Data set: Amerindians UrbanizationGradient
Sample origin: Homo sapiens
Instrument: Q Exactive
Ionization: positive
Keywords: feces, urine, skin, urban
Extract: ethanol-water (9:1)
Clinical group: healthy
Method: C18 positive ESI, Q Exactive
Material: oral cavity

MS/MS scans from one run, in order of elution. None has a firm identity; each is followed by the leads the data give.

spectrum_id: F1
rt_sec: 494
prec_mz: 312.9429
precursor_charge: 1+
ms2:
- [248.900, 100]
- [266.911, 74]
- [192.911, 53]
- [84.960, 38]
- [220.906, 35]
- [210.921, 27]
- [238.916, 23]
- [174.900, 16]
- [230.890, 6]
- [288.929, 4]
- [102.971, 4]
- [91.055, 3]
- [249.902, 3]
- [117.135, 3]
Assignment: Reads as inorganic or metal-containing ion. Estimated probability 0.80.

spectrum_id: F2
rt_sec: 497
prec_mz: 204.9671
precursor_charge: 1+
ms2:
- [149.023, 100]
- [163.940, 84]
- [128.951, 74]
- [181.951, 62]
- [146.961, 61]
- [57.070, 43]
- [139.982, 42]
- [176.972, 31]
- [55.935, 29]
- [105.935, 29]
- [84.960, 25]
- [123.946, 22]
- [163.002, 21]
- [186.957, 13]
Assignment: Reads as inorganic or metal-containing ion. Estimated probability 0.80.

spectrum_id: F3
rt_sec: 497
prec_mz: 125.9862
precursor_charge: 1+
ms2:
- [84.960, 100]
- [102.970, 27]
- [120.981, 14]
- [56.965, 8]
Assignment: Reads as calcium adduct ion (CaC3H4NO2+). Estimated probability 0.65.

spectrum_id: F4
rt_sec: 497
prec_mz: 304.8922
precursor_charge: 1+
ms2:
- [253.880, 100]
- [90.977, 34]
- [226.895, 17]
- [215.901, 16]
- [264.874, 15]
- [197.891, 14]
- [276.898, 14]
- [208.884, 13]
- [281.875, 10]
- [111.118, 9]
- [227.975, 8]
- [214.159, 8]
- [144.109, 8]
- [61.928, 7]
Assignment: Reads as inorganic or metal-containing ion. Estimated probability 0.80.

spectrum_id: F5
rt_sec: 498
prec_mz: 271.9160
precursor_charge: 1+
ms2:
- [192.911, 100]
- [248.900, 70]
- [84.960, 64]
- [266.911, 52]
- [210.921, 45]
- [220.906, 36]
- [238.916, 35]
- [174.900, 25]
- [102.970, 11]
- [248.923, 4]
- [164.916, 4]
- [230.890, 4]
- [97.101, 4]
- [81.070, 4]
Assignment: Reads as inorganic or metal-containing ion. Estimated probability 0.80.

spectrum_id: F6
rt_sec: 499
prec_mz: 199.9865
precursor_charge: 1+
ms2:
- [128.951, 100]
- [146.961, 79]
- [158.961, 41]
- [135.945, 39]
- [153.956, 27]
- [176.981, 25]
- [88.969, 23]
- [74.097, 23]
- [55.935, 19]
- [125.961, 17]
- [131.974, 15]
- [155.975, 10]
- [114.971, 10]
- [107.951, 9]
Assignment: Reads as inorganic or metal-containing ion. Estimated probability 0.80.

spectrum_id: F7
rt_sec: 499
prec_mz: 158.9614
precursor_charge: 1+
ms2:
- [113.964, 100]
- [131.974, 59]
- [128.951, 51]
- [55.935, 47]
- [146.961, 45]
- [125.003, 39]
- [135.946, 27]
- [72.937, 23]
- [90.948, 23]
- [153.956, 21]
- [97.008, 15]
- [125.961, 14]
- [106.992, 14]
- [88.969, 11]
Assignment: Reads as inorganic or metal-containing ion. Estimated probability 0.80.

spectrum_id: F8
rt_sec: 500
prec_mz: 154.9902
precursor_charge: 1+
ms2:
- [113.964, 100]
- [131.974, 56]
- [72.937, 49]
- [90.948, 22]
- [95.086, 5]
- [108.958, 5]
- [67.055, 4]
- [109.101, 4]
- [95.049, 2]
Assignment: Reads as inorganic or metal-containing ion. Estimated probability 0.80.

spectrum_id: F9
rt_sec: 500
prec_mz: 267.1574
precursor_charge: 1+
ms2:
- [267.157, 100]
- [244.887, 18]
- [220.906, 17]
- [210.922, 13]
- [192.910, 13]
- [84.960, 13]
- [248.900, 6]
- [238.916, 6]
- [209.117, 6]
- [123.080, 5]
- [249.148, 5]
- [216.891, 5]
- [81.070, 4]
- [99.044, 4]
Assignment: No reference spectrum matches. No confident formula. Losses from the precursor: H2O to 249.148. By mass alone: 81.070 C6H9+.

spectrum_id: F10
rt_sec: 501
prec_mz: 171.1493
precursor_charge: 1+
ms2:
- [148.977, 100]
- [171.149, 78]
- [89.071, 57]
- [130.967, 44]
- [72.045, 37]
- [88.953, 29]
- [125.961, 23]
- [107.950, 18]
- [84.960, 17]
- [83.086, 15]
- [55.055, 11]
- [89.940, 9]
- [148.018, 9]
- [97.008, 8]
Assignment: Best ion formula, uncertain: C9H19N2O+. Much of the strong signal is not assigned to this ion.

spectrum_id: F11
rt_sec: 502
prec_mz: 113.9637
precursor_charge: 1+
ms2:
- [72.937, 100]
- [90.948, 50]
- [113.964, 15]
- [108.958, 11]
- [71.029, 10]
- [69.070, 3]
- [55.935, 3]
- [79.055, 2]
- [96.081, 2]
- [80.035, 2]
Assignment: Reads as iron adduct ion (FeC2H4NO+). Estimated probability 0.97.

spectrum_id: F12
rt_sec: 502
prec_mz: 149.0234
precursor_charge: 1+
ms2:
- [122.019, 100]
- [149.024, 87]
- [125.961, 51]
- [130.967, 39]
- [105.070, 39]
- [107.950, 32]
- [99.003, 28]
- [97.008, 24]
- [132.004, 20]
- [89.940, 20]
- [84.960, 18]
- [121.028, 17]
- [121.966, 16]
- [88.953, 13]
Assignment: Best ion formula, uncertain: C8H5O3+. Much of the strong signal is not assigned to this ion.

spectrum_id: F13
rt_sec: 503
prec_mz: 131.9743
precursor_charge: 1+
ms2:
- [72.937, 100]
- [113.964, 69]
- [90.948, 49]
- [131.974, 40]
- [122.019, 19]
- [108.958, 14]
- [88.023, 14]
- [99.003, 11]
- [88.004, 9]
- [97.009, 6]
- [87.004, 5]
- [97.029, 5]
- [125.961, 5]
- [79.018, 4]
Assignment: Reads as iron adduct ion (FeC2H6NO2+). Estimated probability 0.97.

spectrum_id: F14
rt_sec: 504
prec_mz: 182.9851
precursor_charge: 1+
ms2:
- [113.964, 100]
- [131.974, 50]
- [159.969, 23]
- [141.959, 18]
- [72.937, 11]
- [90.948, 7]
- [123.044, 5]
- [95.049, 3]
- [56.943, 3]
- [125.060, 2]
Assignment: Reads as inorganic or metal-containing ion. Estimated probability 0.80.

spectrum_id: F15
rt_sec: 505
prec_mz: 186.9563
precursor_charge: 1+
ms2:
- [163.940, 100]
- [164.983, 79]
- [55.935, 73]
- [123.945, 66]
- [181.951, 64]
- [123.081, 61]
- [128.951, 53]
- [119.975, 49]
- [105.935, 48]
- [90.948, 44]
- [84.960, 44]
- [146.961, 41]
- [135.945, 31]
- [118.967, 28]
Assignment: Reads as inorganic or metal-containing ion. Estimated probability 0.80.

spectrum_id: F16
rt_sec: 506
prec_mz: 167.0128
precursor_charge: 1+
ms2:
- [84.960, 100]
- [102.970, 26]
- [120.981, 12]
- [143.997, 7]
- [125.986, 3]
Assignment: Reads as inorganic or metal-containing ion. Estimated probability 0.80.

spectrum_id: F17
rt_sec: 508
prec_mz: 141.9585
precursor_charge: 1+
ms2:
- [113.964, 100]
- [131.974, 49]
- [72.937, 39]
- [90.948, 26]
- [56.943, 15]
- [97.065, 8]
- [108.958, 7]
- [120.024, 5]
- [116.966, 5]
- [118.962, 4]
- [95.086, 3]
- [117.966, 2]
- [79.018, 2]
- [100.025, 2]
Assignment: Reads as inorganic or metal-containing ion. Estimated probability 0.80.

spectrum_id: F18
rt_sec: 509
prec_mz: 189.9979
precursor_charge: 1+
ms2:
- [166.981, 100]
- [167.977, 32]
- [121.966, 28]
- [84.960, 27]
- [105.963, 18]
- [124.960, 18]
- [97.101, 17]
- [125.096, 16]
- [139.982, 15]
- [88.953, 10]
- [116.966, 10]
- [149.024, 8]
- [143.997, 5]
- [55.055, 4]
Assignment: Reads as inorganic or metal-containing ion. Estimated probability 0.80.

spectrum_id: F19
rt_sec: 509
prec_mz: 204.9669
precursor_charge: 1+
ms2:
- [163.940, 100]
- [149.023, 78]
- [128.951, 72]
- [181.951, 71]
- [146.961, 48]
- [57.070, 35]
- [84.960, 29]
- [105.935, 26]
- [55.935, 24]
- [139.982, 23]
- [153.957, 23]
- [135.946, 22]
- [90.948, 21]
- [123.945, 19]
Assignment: Reads as inorganic or metal-containing ion. Estimated probability 0.80.

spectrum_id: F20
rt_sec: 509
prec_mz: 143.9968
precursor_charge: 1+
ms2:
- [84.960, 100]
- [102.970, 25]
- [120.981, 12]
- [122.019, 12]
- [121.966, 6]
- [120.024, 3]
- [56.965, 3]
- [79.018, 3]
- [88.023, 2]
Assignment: Reads as inorganic or metal-containing ion. Estimated probability 0.80.

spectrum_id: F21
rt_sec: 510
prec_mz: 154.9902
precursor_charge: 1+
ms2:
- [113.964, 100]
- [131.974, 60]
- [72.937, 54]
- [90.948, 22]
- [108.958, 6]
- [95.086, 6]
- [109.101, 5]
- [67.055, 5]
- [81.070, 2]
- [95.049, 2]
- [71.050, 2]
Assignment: Reads as inorganic or metal-containing ion. Estimated probability 0.80.

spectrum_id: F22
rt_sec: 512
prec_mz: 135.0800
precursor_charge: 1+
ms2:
- [107.086, 100, "C8H11+ (CO lost)"]
- [88.039, 54]
- [135.080, 43, "precursor"]
- [91.054, 24, "C7H7+ (C2H4O lost)"]
- [93.045, 23]
- [94.053, 22]
- [79.055, 20, "C6H7+ (C3H4O lost)"]
- [93.070, 18, "C7H9+ (C2H2O lost)"]
- [107.049, 12, "C7H7O+ (C2H4 lost)"]
- [105.070, 11, "C8H9+ (CH2O lost)"]
- [72.045, 7]
- [90.055, 6]
- [117.960, 5]
- [74.060, 4]
Assignment: The ion is C9H11O+. A better scan would help confirm this. Estimated probability 0.98.

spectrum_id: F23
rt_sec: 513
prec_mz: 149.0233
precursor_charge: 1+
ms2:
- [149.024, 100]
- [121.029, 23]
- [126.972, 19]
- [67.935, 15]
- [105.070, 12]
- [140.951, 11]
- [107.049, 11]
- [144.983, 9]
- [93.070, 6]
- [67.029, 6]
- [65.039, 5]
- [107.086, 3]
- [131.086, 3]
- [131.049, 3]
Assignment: The ion is C8H5O3+. A better scan would help confirm this.

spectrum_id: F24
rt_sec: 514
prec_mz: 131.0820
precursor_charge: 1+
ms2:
- [85.076, 100, "C4H9N2+ (CH2O2 lost)"]
- [131.081, 75, "precursor"]
- [113.964, 47]
- [90.055, 46, "C3H8NO2+ (C2H3N lost)"]
- [72.938, 46]
- [86.060, 41, "C4H8NO+ (CH3NO lost)"]
- [90.948, 29]
- [122.019, 25]
- [103.055, 21]
- [114.055, 18, "C5H8NO2+ (NH3 lost)"]
- [86.097, 11]
- [71.050, 11, "C4H7O+ (CH4N2O lost)"]
- [85.029, 10, "C4H5O2+ (CH6N2 lost)"]
- [91.054, 8]
Assignment: Best ion formula, uncertain: C5H11N2O2+. A better scan would help confirm this. Estimated probability 0.90.

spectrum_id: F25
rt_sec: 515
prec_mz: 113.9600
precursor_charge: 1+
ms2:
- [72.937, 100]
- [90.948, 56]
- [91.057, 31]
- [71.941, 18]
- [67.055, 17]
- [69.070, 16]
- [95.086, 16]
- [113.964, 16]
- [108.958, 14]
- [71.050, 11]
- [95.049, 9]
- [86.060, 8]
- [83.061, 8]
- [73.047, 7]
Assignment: Reads as inorganic or metal-containing ion. A better scan would help confirm this. Estimated probability 0.77.

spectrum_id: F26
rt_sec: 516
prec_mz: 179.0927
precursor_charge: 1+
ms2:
- [137.082, 100, "C6H9N4+ (C2H2O lost)"]
- [147.044, 40]
- [161.060, 19]
- [95.060, 19, "C5H7N2+ (C3H4N2O lost)"]
- [119.049, 18]
- [179.093, 12, "precursor"]
- [55.018, 12, "C3H3O+"]
- [105.070, 10]
- [133.101, 8]
- [155.974, 7]
- [133.065, 5]
- [68.050, 4, "C4H6N+"]
- [91.054, 4]
- [88.021, 4]
Assignment: C8H11N4O+; most likely C8H10N4O as [M+H]+. No structure assigned. A better scan would help confirm this. Estimated probability 0.85.

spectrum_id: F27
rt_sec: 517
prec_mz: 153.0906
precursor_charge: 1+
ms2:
- [111.044, 100, "C6H7O2+ (C3H6 lost)"]
- [125.060, 57, "C7H9O2+ (C2H4 lost)"]
- [110.072, 36]
- [111.080, 32, "C7H11O+ (C2H2O lost)"]
- [83.050, 30, "C5H7O+ (C4H6O lost)"]
- [93.070, 26, "C7H9+ (C2H4O2 lost)"]
- [153.091, 24, "precursor"]
- [79.054, 22, "C6H7+ (C3H6O2 lost)"]
- [107.086, 21, "C8H11+ (CH2O2 lost)"]
- [68.943, 18]
- [125.096, 17]
- [95.049, 16, "C6H7O+ (C3H6O lost)"]
- [135.080, 15, "C9H11O+ (H2O lost)"]
- [93.034, 14, "C6H5O+ (C3H8O lost)"]
Assignment: Best ion formula, uncertain: C9H13O2+. Estimated probability 0.78.

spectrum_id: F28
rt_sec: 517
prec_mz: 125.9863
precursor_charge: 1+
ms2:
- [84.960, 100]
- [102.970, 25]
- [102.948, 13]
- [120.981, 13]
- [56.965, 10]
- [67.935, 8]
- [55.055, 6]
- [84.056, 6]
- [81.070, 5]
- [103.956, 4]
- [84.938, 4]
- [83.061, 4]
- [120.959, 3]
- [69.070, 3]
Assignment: Reads as calcium adduct ion (CaC3H4NO2+). Estimated probability 0.65.

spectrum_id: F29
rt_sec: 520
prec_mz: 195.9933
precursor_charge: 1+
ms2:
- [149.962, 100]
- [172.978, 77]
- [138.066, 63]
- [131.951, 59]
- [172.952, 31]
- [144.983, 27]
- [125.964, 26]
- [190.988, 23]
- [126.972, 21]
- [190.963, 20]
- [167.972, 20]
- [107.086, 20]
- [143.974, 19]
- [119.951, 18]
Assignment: Reads as inorganic or metal-containing ion. Estimated probability 0.80.
